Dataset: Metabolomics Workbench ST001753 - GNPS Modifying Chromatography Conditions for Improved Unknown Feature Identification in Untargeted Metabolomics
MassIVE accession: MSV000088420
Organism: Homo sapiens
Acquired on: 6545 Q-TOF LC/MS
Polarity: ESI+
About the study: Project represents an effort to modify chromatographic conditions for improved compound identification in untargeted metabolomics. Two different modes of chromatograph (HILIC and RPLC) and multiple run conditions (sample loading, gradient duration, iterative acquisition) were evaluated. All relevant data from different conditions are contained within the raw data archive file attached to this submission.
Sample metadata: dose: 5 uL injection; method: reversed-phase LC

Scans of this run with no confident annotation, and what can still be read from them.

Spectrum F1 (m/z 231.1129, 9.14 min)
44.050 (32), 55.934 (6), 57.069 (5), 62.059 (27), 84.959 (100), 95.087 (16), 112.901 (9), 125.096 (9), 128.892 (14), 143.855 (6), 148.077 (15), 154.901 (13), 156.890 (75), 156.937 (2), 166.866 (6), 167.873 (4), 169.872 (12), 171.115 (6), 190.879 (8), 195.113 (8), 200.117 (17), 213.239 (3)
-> Fragments with one fitting formula: 62.059 C2H8NO+, 44.050 C2H6N+.

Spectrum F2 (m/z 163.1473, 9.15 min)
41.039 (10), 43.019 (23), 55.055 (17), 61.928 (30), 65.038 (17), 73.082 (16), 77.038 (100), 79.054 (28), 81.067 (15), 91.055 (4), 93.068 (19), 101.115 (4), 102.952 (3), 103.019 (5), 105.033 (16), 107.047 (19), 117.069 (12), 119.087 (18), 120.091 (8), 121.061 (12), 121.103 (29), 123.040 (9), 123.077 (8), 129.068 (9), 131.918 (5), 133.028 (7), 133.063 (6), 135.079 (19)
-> Tentative composition C12H19+. This spectrum alone may not be enough to confirm it. Much of the strong signal is not assigned to this ion.

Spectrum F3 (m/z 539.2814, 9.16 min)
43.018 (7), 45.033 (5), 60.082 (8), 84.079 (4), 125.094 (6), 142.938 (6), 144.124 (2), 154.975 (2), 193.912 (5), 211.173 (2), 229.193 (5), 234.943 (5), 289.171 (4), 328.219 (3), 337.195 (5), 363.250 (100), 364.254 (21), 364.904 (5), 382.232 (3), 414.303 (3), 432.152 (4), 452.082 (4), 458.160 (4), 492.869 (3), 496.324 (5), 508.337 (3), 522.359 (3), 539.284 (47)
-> Precursor loses C6H8O6 to 363.250. Fragments with one fitting formula: 45.033 C2H5O+, 43.018 C2H3O+.
